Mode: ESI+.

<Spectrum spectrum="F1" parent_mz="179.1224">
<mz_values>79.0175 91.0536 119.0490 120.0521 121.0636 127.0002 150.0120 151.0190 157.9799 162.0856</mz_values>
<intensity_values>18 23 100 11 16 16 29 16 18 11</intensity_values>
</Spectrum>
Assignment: Ion formula probably C9H17NNaO+. The selected precursor is its M+1 isotope peak. Elutes at 1.8 min.

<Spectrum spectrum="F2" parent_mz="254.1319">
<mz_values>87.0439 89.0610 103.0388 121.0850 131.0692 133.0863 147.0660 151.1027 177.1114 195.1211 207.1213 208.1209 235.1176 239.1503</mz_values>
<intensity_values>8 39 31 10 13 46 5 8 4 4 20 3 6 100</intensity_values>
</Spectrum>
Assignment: Small ions: 121.0850 C5H13O3+. Elutes at 2.0 min.

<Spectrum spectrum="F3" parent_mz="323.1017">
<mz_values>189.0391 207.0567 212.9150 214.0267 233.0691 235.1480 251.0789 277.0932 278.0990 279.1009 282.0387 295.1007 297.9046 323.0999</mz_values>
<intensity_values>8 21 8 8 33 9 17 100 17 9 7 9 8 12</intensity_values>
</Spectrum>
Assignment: Ion formula probably C18H15N2O4+. A better scan would help confirm this. Elutes at 2.1 min.

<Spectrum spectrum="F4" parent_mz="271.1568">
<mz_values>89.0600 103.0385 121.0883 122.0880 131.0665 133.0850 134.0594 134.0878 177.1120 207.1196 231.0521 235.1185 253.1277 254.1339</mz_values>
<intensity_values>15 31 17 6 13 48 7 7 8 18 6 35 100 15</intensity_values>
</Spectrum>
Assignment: Unknown. Elutes at 2.1 min.

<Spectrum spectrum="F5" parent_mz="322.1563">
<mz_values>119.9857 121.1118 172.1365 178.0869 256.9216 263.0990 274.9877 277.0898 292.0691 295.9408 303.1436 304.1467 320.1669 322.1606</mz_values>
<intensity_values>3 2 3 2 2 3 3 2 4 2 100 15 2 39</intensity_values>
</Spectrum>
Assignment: Ion formula probably C19H20N3O2+. A better scan would help confirm this. Elutes at 2.2 min.

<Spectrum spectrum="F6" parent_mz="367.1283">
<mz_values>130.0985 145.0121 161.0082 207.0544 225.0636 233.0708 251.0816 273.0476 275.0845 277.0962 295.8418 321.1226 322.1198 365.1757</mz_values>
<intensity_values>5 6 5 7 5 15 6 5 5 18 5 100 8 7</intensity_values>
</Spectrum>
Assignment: C20H19N2O5+; most likely C20H18N2O5 as [M+H]+. No structure assigned. Elutes at 2.3 min.
Fragment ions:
  145.0121 C5H5O5+
  207.0544 C13H7N2O+
  233.0708 C15H9N2O+
  251.0816 C15H11N2O2+
  277.0962 C17H13N2O2+
  321.1226 C19H17N2O3+

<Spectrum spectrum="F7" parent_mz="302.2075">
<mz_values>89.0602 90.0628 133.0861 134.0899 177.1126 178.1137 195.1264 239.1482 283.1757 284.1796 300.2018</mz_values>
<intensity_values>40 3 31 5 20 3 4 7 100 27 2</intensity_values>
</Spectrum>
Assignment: Probably not a sample metabolite as such: magnesium adduct ion, MgC16H31O2Na+. Elutes at 2.3 min.

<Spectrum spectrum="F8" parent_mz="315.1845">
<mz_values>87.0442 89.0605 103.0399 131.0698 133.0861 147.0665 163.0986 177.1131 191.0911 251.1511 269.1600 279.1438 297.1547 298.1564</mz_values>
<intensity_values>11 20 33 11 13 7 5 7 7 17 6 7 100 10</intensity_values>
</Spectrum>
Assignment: Probably not a sample metabolite as such: magnesium adduct ion, MgC15H31O3S+. Elutes at 2.3 min.

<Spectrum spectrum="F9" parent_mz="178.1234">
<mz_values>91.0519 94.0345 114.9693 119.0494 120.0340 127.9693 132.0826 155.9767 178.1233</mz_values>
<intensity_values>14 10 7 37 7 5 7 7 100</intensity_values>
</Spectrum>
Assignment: The ion is C11H16NO+. A better scan would help confirm this. Elutes at 2.4 min.

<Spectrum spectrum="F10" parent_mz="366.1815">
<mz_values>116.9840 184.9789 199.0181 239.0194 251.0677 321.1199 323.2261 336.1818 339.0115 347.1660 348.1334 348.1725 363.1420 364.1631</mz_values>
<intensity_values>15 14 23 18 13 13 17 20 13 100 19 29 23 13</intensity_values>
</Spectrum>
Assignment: Ranked ion formulas (unconfirmed): C19H29NO4P+, score 0.12. Elutes at 2.4 min.

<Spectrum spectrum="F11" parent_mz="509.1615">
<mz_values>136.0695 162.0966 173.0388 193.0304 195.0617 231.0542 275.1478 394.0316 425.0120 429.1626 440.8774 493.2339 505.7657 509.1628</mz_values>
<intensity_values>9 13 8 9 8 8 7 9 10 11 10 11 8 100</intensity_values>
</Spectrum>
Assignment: Ion formula probably C22H30NaO12+. A better scan would help confirm this. Elutes at 2.4 min.

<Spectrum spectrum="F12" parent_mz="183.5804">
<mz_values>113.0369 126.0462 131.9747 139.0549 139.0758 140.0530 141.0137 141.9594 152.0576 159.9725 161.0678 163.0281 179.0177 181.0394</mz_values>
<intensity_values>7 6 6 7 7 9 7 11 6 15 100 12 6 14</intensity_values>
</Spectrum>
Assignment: No annotation. Elutes at 2.4 min.

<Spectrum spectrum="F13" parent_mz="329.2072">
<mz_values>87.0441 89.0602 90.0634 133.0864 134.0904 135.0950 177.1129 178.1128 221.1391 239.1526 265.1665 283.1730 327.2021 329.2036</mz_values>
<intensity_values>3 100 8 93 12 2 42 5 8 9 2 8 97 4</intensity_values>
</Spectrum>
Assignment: Small ions: 89.0602 C4H9O2+. Elutes at 2.5 min.

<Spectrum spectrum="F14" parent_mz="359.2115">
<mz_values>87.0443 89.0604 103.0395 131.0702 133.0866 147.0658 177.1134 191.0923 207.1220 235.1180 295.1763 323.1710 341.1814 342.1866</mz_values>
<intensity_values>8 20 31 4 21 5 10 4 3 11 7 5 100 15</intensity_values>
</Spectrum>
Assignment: Probably not a sample metabolite as such: magnesium adduct ion, MgC17H35O4S+. Elutes at 2.5 min.

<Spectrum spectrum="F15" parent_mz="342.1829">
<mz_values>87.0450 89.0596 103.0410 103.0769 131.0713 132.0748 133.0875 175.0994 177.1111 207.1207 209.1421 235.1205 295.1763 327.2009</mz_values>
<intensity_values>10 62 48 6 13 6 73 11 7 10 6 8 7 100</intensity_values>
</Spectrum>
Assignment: Probably not a sample metabolite as such: magnesium adduct ion, MgC18H28N3S+. Elutes at 2.5 min.

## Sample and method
Species: Homo sapiens
MS platform: maXis
Study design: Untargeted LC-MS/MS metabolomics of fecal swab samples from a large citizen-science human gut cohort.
Material: feces
Clinical group: healthy
Extract: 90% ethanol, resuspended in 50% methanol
Title: AmericanGut3K dataset
